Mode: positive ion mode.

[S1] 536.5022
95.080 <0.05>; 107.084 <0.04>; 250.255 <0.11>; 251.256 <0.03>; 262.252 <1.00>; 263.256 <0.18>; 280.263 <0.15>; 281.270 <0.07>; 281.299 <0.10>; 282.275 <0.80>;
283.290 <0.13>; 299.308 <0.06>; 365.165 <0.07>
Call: Ion formula C34H66NO3+; adduct and structure open. A better scan would help confirm this. RT = 602 s

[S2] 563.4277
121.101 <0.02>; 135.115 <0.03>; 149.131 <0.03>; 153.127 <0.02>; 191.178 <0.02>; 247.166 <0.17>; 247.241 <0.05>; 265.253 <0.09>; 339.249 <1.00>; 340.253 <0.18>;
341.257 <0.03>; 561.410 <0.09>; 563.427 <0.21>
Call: Ion formula probably C32H60NaO6+. RT = 502 s.
Peak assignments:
563.427: precursor
265.253: C18H33O+
247.241: C18H31+
247.166: C14H24NaO2+

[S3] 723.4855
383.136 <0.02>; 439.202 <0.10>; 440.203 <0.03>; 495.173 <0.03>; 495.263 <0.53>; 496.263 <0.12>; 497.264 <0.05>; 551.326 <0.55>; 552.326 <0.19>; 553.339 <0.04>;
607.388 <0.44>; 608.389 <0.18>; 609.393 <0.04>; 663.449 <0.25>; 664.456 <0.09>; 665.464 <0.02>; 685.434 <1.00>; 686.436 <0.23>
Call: Ion formula probably C39H73NaO8P+. This ion alone may not settle the call. Some main peaks are unassigned, so the spectrum may be mixed. RT = 642 s

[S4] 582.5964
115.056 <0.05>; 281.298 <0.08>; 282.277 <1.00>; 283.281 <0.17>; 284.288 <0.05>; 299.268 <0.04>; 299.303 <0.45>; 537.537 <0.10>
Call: Likely N-[2-(hexadecanoylamino)ethyl]octadecanamide, CCCCCCCCCCCCCCCCCC(=O)NCCNC(=O)CCCCCCCCCCCCCCC or a close isomer (C36H72N2O2, [M+NH4]+). RT = 677 s.
Peak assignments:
537.537: C34H69N2O2+ (loss of C2H7N)
299.303: C18H39N2O+
299.268: C17H35N2O2+
282.277: C18H36NO+
Ranked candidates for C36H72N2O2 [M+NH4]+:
N-[2-(hexadecanoylamino)ethyl]octadecanamide, CCCCCCCCCCCCCCCCCC(=O)NCCNC(=O)CCCCCCCCCCCCCCC 70%
something else 30%

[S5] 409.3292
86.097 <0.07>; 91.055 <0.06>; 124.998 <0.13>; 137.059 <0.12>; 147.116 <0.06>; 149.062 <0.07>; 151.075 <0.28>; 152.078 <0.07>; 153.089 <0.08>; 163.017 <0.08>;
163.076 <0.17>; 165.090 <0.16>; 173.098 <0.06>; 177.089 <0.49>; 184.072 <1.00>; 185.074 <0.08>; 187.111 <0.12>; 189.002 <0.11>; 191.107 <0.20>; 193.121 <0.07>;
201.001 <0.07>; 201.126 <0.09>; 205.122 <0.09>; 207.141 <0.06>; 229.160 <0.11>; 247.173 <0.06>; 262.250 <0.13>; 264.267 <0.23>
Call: By mass alone: 91.055 C7H7+, 86.097 C5H12N+. RT = 510 s

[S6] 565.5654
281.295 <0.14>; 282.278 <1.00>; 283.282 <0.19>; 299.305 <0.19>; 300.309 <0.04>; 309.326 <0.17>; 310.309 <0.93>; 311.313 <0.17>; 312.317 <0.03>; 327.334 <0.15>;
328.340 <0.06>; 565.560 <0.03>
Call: Likely N-[2-(hexadecanoylamino)ethyl]octadecanamide, CCCCCCCCCCCCCCCCCC(=O)NCCNC(=O)CCCCCCCCCCCCCCC or a close isomer (C36H72N2O2, [M+H]+). Class: Fatty Acyls. RT = 563 s.
Peak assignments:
565.560: precursor
327.334: C20H43N2O+
310.309: C20H40NO+
309.326: C20H41N2+
299.305: C18H39N2O+
282.278: C18H36NO+
281.295: C18H37N2+
Ranked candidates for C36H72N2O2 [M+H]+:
N-[2-(hexadecanoylamino)ethyl]octadecanamide, CCCCCCCCCCCCCCCCCC(=O)NCCNC(=O)CCCCCCCCCCCCCCC 73%
something else 27%

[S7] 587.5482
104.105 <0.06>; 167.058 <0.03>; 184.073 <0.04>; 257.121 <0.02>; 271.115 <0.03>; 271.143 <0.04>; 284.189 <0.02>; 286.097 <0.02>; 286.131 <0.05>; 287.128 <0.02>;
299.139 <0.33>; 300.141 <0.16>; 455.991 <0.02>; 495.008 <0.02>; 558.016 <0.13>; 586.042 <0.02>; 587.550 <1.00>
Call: Ion formula C36H72N2NaO2+; adduct and structure open. This ion alone may not settle the call. RT = 561 s

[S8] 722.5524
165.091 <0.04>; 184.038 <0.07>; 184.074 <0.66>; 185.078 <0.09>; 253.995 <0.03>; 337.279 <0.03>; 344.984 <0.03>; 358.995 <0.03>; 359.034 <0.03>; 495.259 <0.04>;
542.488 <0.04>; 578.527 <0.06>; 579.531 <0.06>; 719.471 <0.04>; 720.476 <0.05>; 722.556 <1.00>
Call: Tentative formulas, best first: C40H77NNaO8+, score 0.09. RT = 582 s

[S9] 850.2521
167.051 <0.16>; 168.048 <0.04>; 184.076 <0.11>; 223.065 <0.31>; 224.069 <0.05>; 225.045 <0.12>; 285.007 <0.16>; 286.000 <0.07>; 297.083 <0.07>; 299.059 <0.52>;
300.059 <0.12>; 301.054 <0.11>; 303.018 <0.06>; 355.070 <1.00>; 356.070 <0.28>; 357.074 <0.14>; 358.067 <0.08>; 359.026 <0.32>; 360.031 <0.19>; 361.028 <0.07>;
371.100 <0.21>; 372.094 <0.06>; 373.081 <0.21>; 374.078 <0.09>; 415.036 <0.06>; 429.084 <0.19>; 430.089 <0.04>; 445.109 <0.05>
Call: Reads as siloxane background ion. RT = 604 s

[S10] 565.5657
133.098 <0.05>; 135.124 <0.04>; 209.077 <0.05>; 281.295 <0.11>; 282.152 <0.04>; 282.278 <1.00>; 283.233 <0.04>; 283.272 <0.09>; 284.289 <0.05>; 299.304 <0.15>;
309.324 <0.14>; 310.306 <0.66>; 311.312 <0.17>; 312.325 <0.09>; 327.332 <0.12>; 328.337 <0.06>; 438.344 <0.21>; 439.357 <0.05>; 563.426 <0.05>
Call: Likely N-[2-(hexadecanoylamino)ethyl]octadecanamide, CCCCCCCCCCCCCCCCCC(=O)NCCNC(=O)CCCCCCCCCCCCCCC or a close isomer (C36H72N2O2, [M+H]+). Class: Fatty Acyls. A better scan would help confirm this. RT = 600 s.
Peak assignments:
312.325: C20H42NO+
309.324: C20H41N2+
299.304: C18H39N2O+
283.272: C17H35N2O+
282.278: C18H36NO+
281.295: C18H37N2+
Ranked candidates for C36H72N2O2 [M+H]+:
N-[2-(hexadecanoylamino)ethyl]octadecanamide, CCCCCCCCCCCCCCCCCC(=O)NCCNC(=O)CCCCCCCCCCCCCCC 74%
something else 26%

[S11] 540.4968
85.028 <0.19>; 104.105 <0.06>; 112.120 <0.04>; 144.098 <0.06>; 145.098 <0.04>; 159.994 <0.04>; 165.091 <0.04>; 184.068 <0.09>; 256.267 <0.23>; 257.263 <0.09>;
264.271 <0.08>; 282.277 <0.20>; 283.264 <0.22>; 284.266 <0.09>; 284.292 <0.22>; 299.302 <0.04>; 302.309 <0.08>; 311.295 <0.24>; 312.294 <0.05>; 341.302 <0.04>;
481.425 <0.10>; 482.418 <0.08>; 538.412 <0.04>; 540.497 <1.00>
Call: Ion formula probably C33H66NO4+. RT = 560 s.
Peak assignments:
540.497: precursor
482.418: C29H56NO4+ (loss of C4H10)
481.425: C30H57O4+ (loss of C3H9N)
341.302: C21H41O3+
311.295: C20H39O2+
284.292: C18H38NO+
283.264: C18H35O2+
282.277: C18H36NO+
165.091: C10H13O2+
85.028: C4H5O2+

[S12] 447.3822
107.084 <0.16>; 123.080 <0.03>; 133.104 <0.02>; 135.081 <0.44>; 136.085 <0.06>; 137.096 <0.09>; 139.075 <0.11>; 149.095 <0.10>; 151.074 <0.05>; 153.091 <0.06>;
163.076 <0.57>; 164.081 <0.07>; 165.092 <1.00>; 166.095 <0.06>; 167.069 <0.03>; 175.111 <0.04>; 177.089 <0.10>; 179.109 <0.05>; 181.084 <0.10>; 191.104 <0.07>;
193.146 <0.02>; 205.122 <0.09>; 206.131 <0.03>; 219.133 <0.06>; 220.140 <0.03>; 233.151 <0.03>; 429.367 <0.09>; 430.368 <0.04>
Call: Ion C29H51O3+, likely [M+H]+ of C29H50O3; structure open. RT = 605 s

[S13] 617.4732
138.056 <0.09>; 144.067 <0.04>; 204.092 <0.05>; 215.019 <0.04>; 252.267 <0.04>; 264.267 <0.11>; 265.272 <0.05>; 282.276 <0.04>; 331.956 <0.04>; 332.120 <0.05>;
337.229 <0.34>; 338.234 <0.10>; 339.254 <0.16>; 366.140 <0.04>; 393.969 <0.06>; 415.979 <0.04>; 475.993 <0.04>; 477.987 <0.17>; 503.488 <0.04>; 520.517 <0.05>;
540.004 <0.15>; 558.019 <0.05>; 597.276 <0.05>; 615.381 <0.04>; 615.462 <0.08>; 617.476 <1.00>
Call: Ion formula probably C36H66NaO6+. A better scan would help confirm this. RT = 534 s

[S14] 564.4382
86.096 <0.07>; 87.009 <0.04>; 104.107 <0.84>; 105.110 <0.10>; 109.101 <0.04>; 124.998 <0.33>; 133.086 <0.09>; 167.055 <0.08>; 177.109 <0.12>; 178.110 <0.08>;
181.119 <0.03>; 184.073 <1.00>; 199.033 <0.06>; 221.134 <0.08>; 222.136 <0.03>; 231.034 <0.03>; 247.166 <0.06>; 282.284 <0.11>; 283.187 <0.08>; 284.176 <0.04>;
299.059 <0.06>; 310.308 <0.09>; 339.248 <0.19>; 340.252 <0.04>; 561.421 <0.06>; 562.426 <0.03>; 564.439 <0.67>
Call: A weak lead: LPC O-22:1, C30H62NO6P, [M+H]+. RT = 518 s.
Peak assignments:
564.439: precursor
310.308: C20H40NO+
184.073: C5H15NO4P+
124.998: C2H6O4P+
104.107: C5H14NO+
86.096: C5H12N+

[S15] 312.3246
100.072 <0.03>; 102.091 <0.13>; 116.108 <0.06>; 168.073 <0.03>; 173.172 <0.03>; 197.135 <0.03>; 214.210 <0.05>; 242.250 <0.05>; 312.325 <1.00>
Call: Ion C20H42NO+, likely [M+H]+ of C20H41NO; structure open. RT = 544 s

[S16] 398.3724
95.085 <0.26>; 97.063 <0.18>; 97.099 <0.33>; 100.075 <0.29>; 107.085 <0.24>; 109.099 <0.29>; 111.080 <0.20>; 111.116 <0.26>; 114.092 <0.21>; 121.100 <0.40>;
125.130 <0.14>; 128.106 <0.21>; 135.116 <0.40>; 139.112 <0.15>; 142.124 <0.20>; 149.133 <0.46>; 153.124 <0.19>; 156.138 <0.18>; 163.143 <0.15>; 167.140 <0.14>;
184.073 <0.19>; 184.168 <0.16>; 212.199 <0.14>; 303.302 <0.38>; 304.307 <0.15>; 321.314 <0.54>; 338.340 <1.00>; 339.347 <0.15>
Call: Tentative formulas, best first: C23H48N3O2+, score 0.23. By mass alone: 163.143 C7H19N2O2+, 149.133 C11H17+, 139.112 C9H15O+, 111.116 C8H15+, 107.085 C8H11+. RT = 546 s

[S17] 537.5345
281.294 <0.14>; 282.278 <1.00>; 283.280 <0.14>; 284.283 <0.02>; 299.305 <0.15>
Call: Tentatively N-[2-(hexadecanoylamino)ethyl]hexadecanamide, CCCCCCCCCCCCCCCC(=O)NCCNC(=O)CCCCCCCCCCCCCCC or a related isomer (C34H68N2O2, [M+H]+). Class: Fatty Acyls. RT = 677 s.
Peak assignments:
299.305: C18H39N2O+
282.278: C18H36NO+
281.294: C18H37N2+
Ranked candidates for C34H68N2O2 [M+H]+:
N-[2-(hexadecanoylamino)ethyl]hexadecanamide, CCCCCCCCCCCCCCCC(=O)NCCNC(=O)CCCCCCCCCCCCCCC 68%
something else 32%

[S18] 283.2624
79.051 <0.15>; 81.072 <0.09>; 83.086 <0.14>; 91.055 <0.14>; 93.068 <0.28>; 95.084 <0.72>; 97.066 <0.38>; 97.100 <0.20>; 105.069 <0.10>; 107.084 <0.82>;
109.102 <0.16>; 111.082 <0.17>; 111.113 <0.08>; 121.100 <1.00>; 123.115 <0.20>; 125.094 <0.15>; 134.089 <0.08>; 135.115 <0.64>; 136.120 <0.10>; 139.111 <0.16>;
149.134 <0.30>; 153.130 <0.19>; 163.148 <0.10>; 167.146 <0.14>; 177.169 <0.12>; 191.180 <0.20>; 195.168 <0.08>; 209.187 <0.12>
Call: Ion C18H35O2+, likely [M+H]+ of C18H34O2; structure open. Class: Fatty Acyls. RT = 500 s.
Peak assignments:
139.111: C9H15O+
135.115: C10H15+
123.115: C9H15+
121.100: C9H13+
109.102: C8H13+
107.084: C8H11+
105.069: C8H9+
97.100: C7H13+
95.084: C7H11+
93.068: C7H9+
91.055: C7H7+
83.086: C6H11+

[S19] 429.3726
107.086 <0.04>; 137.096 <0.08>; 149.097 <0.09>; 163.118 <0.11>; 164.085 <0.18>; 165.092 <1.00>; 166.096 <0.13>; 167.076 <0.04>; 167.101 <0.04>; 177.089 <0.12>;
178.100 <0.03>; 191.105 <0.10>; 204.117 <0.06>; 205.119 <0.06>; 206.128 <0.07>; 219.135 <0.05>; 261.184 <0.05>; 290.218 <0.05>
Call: Ion formula C29H49O2+; adduct and structure open. A better scan would help confirm this. RT = 615 s.
Peak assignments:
261.184: C17H25O2+
191.105: C12H15O2+
177.089: C11H13O2+
165.092: C10H13O2+
137.096: C9H13O+

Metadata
Organism: Homo sapiens
Instrument: maXis
Run details: material: plasma
Project: S aureus infection biomarkers
